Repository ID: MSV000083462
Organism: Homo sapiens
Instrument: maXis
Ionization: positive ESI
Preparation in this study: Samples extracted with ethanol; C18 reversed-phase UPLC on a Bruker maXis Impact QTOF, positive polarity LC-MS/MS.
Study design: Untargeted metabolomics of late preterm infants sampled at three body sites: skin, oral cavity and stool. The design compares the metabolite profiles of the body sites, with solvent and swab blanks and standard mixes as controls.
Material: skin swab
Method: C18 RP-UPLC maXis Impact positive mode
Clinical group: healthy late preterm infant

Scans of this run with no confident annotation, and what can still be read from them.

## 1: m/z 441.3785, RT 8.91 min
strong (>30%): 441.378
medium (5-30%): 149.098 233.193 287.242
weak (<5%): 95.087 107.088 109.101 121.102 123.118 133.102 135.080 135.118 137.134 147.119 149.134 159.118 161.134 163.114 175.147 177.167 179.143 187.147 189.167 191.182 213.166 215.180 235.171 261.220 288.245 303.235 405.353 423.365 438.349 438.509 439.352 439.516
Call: Tentative composition C30H49O2+. This scan alone may not settle the call.
Fragment ions: m/z 95.087 C7H11+; m/z 109.101 C8H13+; m/z 121.102 C9H13+; m/z 123.118 C9H15+; m/z 133.102 C10H13+; m/z 135.080 C9H11O+; m/z 135.118 C10H15+; m/z 137.134 C10H17+; m/z 147.119 C11H15+; m/z 149.098 C10H13O+; m/z 149.134 C11H17+; m/z 159.118 C12H15+; m/z 161.134 C12H17+; m/z 175.147 C13H19+; m/z 179.143 C12H19O+; m/z 187.147 C14H19+; m/z 191.182 C14H23+; m/z 213.166 C16H21+; m/z 215.180 C16H23+; m/z 233.193 C16H25O+; m/z 235.171 C15H23O2+; m/z 261.220 C18H29O+; m/z 303.235 C20H31O2+; m/z 405.353 C30H45+ (loss of 2 H2O); m/z 423.365 C30H47O+ (loss of H2O); m/z 441.378 precursor
Chance of each structure for C30H48O2 [M+H]+: 11-oxo-alpha-amyrin, CC1CCC2(C)CCC3(C)C(=CC(=O)C4C5(C)CCC(O)C(C)(C)C5CCC43C)C2C1C, p=9%; 11-oxo-beta-amyrin, CC1(C)CCC2(C)CCC3(C)C(=CC(=O)C4C5(C)CCC(O)C(C)(C)C5CCC43C)C2C1, p=7%; something else, p=84%

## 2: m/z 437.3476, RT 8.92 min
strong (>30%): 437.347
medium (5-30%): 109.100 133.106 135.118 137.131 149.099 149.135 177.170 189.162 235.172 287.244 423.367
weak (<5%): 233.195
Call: Ion formula C30H45O2+; adduct and structure open. This scan alone may not settle the call.

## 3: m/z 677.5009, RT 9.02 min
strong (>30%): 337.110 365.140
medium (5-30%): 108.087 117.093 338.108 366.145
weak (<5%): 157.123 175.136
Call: Tentative composition C37H70N2NaO7+. This scan alone may not settle the call.

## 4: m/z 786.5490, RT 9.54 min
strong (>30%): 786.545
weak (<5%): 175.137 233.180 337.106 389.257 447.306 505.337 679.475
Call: Tentatively the lipid PC O-36:6 (C44H78NO7P, [M+Na]+). Another ion of the same compound would help confirm this.

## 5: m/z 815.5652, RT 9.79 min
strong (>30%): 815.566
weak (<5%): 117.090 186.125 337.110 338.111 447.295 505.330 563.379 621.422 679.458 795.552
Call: Tentative composition C46H81NaO8P+. Another ion of the same compound would help confirm this.

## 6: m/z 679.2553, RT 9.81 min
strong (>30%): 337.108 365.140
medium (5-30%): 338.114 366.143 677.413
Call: Candidate ion formulas, none certain: C40H39O10+, score 0.08. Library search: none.

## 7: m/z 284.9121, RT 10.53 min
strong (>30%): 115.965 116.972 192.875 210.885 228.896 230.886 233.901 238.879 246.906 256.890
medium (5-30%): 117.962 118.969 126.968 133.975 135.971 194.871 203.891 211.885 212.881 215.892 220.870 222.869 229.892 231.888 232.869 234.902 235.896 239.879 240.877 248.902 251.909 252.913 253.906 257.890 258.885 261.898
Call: Likely inorganic or metal-containing ion.

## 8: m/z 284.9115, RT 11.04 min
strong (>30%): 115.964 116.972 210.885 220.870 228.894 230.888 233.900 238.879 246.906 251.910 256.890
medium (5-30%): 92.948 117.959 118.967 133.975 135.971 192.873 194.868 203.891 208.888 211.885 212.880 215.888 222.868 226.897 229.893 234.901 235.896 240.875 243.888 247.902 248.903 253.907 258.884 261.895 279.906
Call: Likely inorganic or metal-containing ion.

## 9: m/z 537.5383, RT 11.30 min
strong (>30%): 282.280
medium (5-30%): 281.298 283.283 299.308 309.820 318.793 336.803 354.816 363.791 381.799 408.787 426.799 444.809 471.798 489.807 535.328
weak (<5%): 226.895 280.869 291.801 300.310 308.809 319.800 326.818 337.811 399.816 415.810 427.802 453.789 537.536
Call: [M+H]+ of C34H68N2O2; a weak lead is N-[2-(hexadecanoylamino)ethyl]hexadecanamide, CCCCCCCCCCCCCCCC(=O)NCCNC(=O)CCCCCCCCCCCCCCC or something close to it. Class: Fatty Acyls.
Fragment ions: m/z 281.298 C18H37N2+; m/z 282.280 C18H36NO+; m/z 299.308 C18H39N2O+; m/z 537.536 precursor
Chance of each structure for C34H68N2O2 [M+H]+: N-[2-(hexadecanoylamino)ethyl]hexadecanamide, CCCCCCCCCCCCCCCC(=O)NCCNC(=O)CCCCCCCCCCCCCCC, p=65%; something else, p=35%

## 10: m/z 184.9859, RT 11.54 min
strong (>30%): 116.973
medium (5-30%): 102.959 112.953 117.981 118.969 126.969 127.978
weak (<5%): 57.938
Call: Likely inorganic or metal-containing ion.

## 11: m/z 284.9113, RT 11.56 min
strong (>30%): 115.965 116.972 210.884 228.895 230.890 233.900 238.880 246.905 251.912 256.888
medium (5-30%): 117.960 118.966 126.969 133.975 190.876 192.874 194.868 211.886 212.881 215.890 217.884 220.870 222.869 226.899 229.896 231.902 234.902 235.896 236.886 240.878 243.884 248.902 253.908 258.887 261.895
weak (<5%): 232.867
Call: Likely inorganic or metal-containing ion.

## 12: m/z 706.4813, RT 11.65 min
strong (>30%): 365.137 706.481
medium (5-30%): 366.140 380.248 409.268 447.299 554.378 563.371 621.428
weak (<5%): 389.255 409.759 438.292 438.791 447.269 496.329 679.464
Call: Candidate ion formulas, none certain: C40H69NO7P+, score 0.22. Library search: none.

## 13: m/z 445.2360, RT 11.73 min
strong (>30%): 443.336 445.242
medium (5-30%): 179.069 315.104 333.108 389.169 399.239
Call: Tentative composition C20H39NaO7P+. Some main peaks are unassigned, so the spectrum may be mixed.

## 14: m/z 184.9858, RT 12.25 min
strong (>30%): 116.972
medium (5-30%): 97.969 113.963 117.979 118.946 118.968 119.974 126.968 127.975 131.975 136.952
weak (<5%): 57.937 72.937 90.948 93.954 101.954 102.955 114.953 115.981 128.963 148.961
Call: Likely inorganic or metal-containing ion.

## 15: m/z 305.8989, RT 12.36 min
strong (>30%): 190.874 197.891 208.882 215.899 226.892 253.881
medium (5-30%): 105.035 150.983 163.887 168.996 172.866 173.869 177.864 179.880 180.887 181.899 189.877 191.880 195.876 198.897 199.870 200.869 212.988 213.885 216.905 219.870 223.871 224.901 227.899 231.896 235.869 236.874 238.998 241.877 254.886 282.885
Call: Likely inorganic or metal-containing ion.
